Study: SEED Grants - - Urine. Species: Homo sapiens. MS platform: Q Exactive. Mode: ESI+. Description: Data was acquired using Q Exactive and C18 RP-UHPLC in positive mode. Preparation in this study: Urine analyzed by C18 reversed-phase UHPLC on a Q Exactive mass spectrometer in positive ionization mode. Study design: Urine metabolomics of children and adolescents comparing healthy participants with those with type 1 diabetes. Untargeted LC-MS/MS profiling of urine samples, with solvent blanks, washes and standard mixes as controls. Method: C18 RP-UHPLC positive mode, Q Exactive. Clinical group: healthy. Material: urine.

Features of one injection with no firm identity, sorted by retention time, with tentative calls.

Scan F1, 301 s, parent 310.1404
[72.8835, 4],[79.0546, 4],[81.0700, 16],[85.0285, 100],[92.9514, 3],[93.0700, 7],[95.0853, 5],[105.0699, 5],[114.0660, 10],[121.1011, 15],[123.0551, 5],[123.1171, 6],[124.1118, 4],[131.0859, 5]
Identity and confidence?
By mass alone: 123.1171 C9H15+, 121.1011 C9H13+, 114.0660 C4H8N3O+, 105.0699 C8H9+, 95.0853 C7H11+, 93.0700 C7H9+, 85.0285 C4H5O2+, 81.0700 C6H9+. Candidate ion formulas, none certain: C14H20N3O5+ (91% of fragment height).

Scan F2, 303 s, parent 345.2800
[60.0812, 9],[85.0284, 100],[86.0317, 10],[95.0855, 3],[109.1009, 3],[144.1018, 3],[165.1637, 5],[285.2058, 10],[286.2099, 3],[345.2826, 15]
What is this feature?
By mass alone: 85.0284 C4H5O2+, 60.0812 C3H10N+. Possible markers: 85.0284 (the acylcarnitine marker). Candidate ion formulas, none certain: C23H37O2+ (60% of fragment height).

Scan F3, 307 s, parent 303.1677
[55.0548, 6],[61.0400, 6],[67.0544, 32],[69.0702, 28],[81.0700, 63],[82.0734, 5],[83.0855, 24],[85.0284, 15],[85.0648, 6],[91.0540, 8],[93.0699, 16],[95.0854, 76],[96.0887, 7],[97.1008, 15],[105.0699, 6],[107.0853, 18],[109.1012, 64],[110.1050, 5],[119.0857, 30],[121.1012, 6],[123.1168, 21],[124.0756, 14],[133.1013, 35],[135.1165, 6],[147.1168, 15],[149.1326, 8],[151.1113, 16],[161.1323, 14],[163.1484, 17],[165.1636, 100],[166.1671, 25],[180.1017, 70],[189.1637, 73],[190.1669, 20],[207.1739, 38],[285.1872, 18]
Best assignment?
By mass alone: 165.1636 C12H21+, 163.1484 C12H19+, 161.1323 C12H17+, 149.1326 C11H17+, 147.1168 C11H15+, 135.1165 C10H15+, 133.1013 C10H13+, 123.1168 C9H15+, 121.1012 C9H13+, 119.0857 C9H11+, 109.1012 C8H13+, 107.0853 C8H11+, 105.0699 C8H9+, 97.1008 C7H13+, 95.0854 C7H11+, 93.0699 C7H9+, 91.0540 C7H7+, 85.0648 C5H9O+, 85.0284 C4H5O2+, 83.0855 C6H11+, 81.0700 C6H9+, 69.0702 C5H9+, 67.0544 C5H7+, 55.0548 C4H7+.

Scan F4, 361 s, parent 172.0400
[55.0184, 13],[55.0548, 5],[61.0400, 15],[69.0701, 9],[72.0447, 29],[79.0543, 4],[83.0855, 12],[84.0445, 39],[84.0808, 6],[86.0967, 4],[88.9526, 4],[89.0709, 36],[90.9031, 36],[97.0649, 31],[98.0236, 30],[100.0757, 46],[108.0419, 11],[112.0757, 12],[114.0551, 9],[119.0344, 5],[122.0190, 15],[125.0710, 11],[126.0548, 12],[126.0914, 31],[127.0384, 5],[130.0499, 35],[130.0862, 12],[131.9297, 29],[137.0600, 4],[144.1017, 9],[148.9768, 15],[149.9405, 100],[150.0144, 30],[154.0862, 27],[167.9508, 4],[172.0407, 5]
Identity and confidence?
By mass alone: 125.0710 C6H9N2O+, 97.0649 C6H9O+.

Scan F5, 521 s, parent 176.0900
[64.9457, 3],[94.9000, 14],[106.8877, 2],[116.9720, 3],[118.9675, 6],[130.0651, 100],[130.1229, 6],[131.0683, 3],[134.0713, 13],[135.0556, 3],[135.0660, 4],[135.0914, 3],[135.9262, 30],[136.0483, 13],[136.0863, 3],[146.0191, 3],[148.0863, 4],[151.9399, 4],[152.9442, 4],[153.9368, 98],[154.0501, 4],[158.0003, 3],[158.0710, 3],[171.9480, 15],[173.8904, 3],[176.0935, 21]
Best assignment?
Unassigned.

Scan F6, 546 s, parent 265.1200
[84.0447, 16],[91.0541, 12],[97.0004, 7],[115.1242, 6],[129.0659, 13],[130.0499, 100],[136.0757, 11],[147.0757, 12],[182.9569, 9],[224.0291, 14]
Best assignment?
By mass alone: 147.0757 C5H11N2O3+, 136.0757 C8H10NO+, 130.0499 C5H8NO3+, 129.0659 C5H9N2O2+, 91.0541 C7H7+, 84.0447 C4H6NO+. Possible markers: 84.0447 (glutamate or glutamine fragment). Candidate ion formulas, none certain: C10H21N2O4S+ (70% of fragment height).

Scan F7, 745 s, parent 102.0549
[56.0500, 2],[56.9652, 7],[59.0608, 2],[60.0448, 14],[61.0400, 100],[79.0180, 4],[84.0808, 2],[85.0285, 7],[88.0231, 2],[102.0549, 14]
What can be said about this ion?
C4H8NO2+; most likely C4H7NO2 as [M+H]+. No structure assigned. Some main peaks are unassigned, so the spectrum may be mixed.
